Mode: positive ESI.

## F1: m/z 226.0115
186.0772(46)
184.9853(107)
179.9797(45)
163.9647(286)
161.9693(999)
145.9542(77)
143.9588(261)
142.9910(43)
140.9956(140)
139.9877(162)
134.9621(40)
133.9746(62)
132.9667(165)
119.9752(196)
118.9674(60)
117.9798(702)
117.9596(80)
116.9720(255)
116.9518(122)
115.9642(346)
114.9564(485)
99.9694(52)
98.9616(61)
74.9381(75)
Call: Likely inorganic or metal-containing ion. (p = 0.80). Observed at 8.0 min.

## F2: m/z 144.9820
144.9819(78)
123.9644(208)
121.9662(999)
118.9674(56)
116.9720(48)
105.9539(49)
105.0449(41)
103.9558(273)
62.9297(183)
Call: Likely inorganic or metal-containing ion. (p = 0.80). Observed at 8.0 min.

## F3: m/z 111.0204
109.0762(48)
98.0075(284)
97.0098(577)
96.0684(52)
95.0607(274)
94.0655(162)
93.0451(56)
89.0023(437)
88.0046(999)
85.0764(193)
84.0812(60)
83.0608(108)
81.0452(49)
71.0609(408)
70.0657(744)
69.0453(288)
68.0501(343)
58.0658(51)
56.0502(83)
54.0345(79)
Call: No formula scored well. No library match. Observed at 8.0 min.

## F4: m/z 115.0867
115.0866(252) [precursor]
98.0967(134)
98.0797(64)
98.0604(182) [C5H8NO+ (loss of NH3)]
97.0844(76)
97.0763(506) [C5H9N2+ (loss of H2O)]
87.0920(58) [C4H11N2+ (loss of CO)]
87.0558(44) [C3H7N2O+ (loss of C2H4)]
75.0556(63) [C2H7N2O+ (loss of C3H4)]
74.0970(70)
74.0606(119) [C3H8NO+ (loss of C2H3N)]
73.0766(681) [C3H9N2+ (loss of C2H2O)]
72.0813(999) [C4H10N+ (loss of HNCO)]
72.0448(52) [C3H6NO+ (loss of C2H5N)]
71.0690(43)
71.0609(195) [C3H7N2+ (loss of C2H4O)]
70.0657(826) [C4H8N+ (loss of CH3NO)]
69.0706(42)
60.0451(59) [C2H6NO+ (loss of C3H5N)]
59.0610(178) [C2H7N2+ (loss of C3H4O)]
59.0373(128)
58.0659(183) [C3H8N+ (loss of C2H3NO)]
57.0454(48) [C2H5N2+ (loss of C3H6O)]
56.0502(389) [C3H6N+ (loss of C2H5NO)]
55.0550(103) [C4H7+ (loss of CH4N2O)]
Call: C5H11N2O+; most likely C5H10N2O as [M+H]+. No structure assigned. (p = 0.90). Observed at 7.6 min.

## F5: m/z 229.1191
229.1192(499) [precursor]
190.1087(201)
189.1143(104) [C10H13N4+ (loss of CN2)]
189.1009(111)
188.1058(875) [C10H12N4+•]
188.0932(586) [C9H10N5+ (loss of C2H3N)]
187.0975(470) [C10H11N4+ (loss of CH2N2)]
165.9623(675)
164.9679(115)
163.9648(280)
161.0819(172) [C8H9N4+ (loss of C3H4N2)]
151.0974(118) [C7H11N4+ (loss of C4H2N2)]
149.0819(263) [C7H9N4+ (loss of C4H4N2)]
148.0868(205) [C8H10N3+ (loss of C3H3N3)]
147.0790(169) [C8H9N3+•]
147.0663(999) [C7H7N4+ (loss of C4H6N2)]
143.9809(126)
122.0713(156) [C6H8N3+]
121.9728(387)
119.9752(185)
119.9570(113)
118.9494(236)
117.9520(114)
107.0605(108) [C6H7N2+]
106.0401(285) [C5H4N3+]
97.0764(129) [C5H9N2+]
95.0860(130) [C7H11+]
56.0503(105) [C3H6N+]
Call: Best ion formula, uncertain: C11H13N6+. This spectrum alone may not be enough to confirm it. (p = 0.68). Observed at 8.0 min.

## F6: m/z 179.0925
179.0926(173) [precursor]
162.1020(114)
161.0818(120) [C8H9N4+ (loss of H2O)]
139.9877(270)
139.0976(222)
138.1024(300)
138.0852(83)
137.1070(74)
137.0820(999) [C6H9N4+ (loss of C2H2O)]
136.0867(236) [C7H10N3+ (loss of HNCO)]
124.0870(79) [C6H10N3+ (loss of C2HNO)]
122.0713(107) [C6H8N3+ (loss of C2H3NO)]
121.0761(78) [C7H9N2+ (loss of CH2N2O)]
120.0556(74) [C6H6N3+ (loss of C2H5NO)]
116.9720(503)
112.0871(145) [C5H10N3+ (loss of C3HNO)]
111.9685(184)
111.0917(129) [C6H11N2+ (loss of C2N2O)]
110.0714(164) [C5H8N3+ (loss of C3H3NO)]
109.0761(76) [C6H9N2+ (loss of C2H2N2O)]
98.9617(87)
97.0764(218) [C5H9N2+ (loss of C3H2N2O)]
96.0559(104) [C4H6N3+ (loss of C4H5NO)]
95.0607(340) [C5H7N2+ (loss of C3H4N2O)]
83.0608(72) [C4H7N2+ (loss of C4H4N2O)]
81.0452(85) [C4H5N2+ (loss of C4H6N2O)]
70.0657(86) [C4H8N+]
68.0500(102) [C4H6N+]
Call: C8H11N4O+; most likely C8H10N4O as [M+H]+. No structure assigned. (p = 0.83). Observed at 7.6 min.

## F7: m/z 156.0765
140.1179(63)
139.1229(50)
138.1024(122)
114.1027(234)
114.0663(43) [C4H8N3O+ (loss of C2H2O)]
113.1076(57)
112.0871(99) [C5H10N3+ (loss of CO2)]
111.0918(175)
111.0747(68)
110.0715(999) [C5H8N3+ (loss of CH2O2)]
98.0967(71)
98.0716(46) [C4H8N3+ (loss of C2H2O2)]
97.0764(182) [C5H9N2+ (loss of CHNO2)]
95.0606(49) [C5H7N2+ (loss of CH3NO2)]
87.0921(85)
87.0558(175) [C3H7N2O+ (loss of C3H3NO)]
85.0765(71) [C4H9N2+ (loss of C2HNO2)]
83.0609(55) [C4H7N2+ (loss of C2H3NO2)]
72.0814(135) [C4H10N+ (loss of C2N2O2)]
71.0610(60) [C3H7N2+ (loss of C3H3NO2)]
70.0657(137) [C4H8N+ (loss of C2H2N2O2)]
69.0453(376) [C3H5N2+ (loss of C3H5NO2)]
59.0610(67) [C2H7N2+ (loss of C4H3NO2)]
58.0658(63) [C3H8N+ (loss of C3H2N2O2)]
56.0502(48) [C3H6N+]
Call: Tentatively histidine, NC(Cc1c[nH]cn1)C(=O)O (C6H9N3O2, [M+H]+). (p = 0.63). Observed at 7.8 min.
Chance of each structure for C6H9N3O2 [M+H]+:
  histidine, NC(Cc1c[nH]cn1)C(=O)O: 63%
  something else: 37%

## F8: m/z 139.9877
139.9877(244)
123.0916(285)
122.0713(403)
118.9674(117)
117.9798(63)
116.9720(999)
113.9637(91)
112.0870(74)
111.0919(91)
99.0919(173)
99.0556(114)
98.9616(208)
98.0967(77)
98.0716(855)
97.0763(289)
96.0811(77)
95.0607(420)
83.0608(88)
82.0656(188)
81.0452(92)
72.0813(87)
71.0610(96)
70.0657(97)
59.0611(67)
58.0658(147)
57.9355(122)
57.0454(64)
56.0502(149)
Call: Likely inorganic or metal-containing ion. A better scan would help confirm this. (p = 0.78). Observed at 8.1 min.

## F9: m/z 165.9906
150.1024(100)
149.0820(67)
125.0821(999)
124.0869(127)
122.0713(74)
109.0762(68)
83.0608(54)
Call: No formula scored well. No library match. Observed at 8.0 min.

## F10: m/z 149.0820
149.0820(119) [precursor]
122.0712(50) [C6H8N3+ (loss of HCN)]
109.0761(60) [C6H9N2+ (loss of CN2)]
108.0683(69)
107.0605(62) [C6H7N2+ (loss of CH2N2)]
67.0297(999) [C3H3N2+ (loss of C4H6N2)]
Call: C7H9N4+; most likely C7H8N4 as [M+H]+. No structure assigned. (p = 0.80). Observed at 7.7 min.
Chance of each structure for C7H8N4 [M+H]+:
  (2,6-dimethylpyrimidin-4-yl)cyanamide, Cc1cc(NC#N)nc(C)n1: 23%
  (4,6-Dimethylpyrimidin-2-yl)cyanamide, Cc1cc(C)nc(NC#N)n1: 14%
  5,7-dimethyl-[1,2,4]triazolo[1,5-a]pyrimidine, Cc1cc(C)n2ncnc2n1: 10%
  something else: 53%

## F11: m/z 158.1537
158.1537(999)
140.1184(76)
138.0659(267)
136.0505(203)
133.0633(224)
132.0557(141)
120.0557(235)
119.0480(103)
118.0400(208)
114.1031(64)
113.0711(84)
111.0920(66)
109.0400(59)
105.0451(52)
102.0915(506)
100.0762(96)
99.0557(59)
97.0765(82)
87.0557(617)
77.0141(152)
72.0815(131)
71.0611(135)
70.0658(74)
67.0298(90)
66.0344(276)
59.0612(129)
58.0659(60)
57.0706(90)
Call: C9H20NO+; most likely C9H19NO as [M+H]+. No structure assigned. Much of the strong signal is not assigned to this ion. Observed at 7.7 min.

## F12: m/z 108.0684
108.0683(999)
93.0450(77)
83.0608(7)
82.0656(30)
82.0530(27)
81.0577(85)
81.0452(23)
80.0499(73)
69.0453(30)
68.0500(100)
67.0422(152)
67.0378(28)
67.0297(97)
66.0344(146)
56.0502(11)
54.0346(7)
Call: Losses from the precursor: HCN to 81.0577. Small ions: 93.0450 C5H5N2+. No formula scored well. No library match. Observed at 8.1 min.

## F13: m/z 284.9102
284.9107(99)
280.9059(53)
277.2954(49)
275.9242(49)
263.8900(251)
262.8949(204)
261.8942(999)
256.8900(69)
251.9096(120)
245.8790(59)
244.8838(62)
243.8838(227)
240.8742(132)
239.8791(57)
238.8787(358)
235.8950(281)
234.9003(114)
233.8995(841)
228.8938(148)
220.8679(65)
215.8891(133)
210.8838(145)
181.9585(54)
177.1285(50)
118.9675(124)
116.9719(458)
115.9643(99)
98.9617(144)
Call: Likely inorganic or metal-containing ion. (p = 0.80). Observed at 7.8 min.

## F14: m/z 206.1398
206.1397(671) [precursor]
189.1132(351) [C10H13N4+ (loss of NH3)]
179.0927(316)
165.1133(401) [C8H13N4+ (loss of C2H3N)]
165.0769(188)
164.1180(249) [C9H14N3+ (loss of CH2N2)]
164.0930(350) [C7H10N5+ (loss of C3H6)]
163.0975(259) [C8H11N4+ (loss of C2H5N)]
161.0820(173) [C8H9N4+ (loss of C2H7N)]
150.1022(223) [C8H12N3+ (loss of C2H4N2)]
149.0822(167) [C7H9N4+ (loss of C3H7N)]
148.0865(293) [C8H10N3+ (loss of C2H6N2)]
138.1024(174) [C7H12N3+ (loss of C3H4N2)]
137.0821(487) [C6H9N4+ (loss of C4H7N)]
136.0869(209) [C7H10N3+ (loss of C3H6N2)]
133.9745(259)
124.0868(222) [C6H10N3+ (loss of C4H6N2)]
123.0918(262) [C7H11N2+ (loss of C3H5N3)]
122.0714(280) [C6H8N3+ (loss of C4H8N2)]
115.9642(999)
112.0872(208) [C5H10N3+ (loss of C5H6N2)]
110.0714(267) [C5H8N3+ (loss of C5H8N2)]
109.0763(257) [C6H9N2+ (loss of C4H7N3)]
97.0765(195) [C5H9N2+]
95.0607(183) [C5H7N2+]
73.0654(549)
70.0658(182) [C4H8N+]
59.0611(147) [C2H7N2+]
Call: Best ion formula, uncertain: C10H16N5+. (p = 0.68). Observed at 7.8 min.

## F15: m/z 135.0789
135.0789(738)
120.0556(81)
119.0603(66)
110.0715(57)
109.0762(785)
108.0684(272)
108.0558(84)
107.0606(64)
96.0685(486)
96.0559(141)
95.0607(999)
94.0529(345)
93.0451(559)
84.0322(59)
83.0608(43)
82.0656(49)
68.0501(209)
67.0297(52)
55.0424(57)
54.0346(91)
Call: Losses from the precursor: HCN to 108.0684. Small ions: 120.0556 C6H6N3+, 119.0603 C7H7N2+, 108.0558 C5H6N3+, 107.0606 C6H7N2+, 96.0559 C4H6N3+, 95.0607 C5H7N2+, 93.0451 C5H5N2+. No formula scored well. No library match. Observed at 7.6 min.

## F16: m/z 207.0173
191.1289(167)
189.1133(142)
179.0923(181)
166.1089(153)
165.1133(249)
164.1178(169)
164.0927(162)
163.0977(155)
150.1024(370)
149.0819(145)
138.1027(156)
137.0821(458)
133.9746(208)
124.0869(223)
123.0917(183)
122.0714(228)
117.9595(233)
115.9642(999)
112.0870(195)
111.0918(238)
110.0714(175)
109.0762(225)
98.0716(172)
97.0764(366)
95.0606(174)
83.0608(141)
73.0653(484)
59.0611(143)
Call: Small ions: 95.0606 C5H7N2+. No formula scored well. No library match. Observed at 8.1 min.

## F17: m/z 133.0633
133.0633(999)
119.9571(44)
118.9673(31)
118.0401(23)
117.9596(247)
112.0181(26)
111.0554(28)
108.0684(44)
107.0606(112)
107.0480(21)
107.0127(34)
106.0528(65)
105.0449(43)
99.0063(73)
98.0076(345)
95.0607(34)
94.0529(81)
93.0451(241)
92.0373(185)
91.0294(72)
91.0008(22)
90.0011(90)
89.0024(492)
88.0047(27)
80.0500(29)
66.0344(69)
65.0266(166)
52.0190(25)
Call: Losses from the precursor: HCN to 106.0528. Small ions: 105.0449 C6H5N2+, 95.0607 C5H7N2+, 93.0451 C5H5N2+, 91.0294 C5H3N2+. No formula scored well. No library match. Observed at 7.8 min.

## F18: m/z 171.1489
171.1489(243) [precursor]
154.1334(77)
150.0659(103)
149.9402(121)
146.0711(70)
132.0555(281)
131.9297(87)
126.1025(192)
125.1072(66) [C7H13N2+ (loss of C2H6O)]
124.0868(64)
113.1074(84) [C6H13N2+ (loss of C3H6O)]
113.0711(57) [C5H9N2O+ (loss of C4H10)]
112.0871(105)
111.0919(131) [C6H11N2+ (loss of C3H8O)]
105.0450(79)
101.1158(80)
101.0711(75) [C4H9N2O+ (loss of C5H10)]
100.1123(999) [C6H14N+ (loss of C3H5NO)]
97.0764(78) [C5H9N2+ (loss of C4H10O)]
91.0294(148)
89.0713(209) [C3H9N2O+ (loss of C6H10)]
87.0557(65) [C3H7N2O+ (loss of C6H12)]
85.0764(122) [C4H9N2+ (loss of C5H10O)]
83.0608(121) [C4H7N2+ (loss of C5H12O)]
72.0813(103) [C4H10N+ (loss of C5H9NO)]
72.0450(114) [C3H6NO+ (loss of C6H13N)]
59.0611(113) [C2H7N2+]
58.0658(70) [C3H8N+]
Call: C9H19N2O+; most likely C9H18N2O as [M+H]+. No structure assigned. (p = 0.74). Observed at 7.7 min.

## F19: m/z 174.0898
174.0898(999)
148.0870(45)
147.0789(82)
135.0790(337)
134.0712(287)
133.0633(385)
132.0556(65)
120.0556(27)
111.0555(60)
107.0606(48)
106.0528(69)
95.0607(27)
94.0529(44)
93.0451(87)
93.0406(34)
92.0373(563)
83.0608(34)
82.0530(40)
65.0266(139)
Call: Losses from the precursor: HCN to 147.0789. Small ions: 134.0712 C7H8N3+, 132.0556 C7H6N3+, 107.0606 C6H7N2+. No formula scored well. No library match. Observed at 8.0 min.

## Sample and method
Organism: Homo sapiens
Acquired on: Q Exactive
Sample metadata: material: blood plasma
Study: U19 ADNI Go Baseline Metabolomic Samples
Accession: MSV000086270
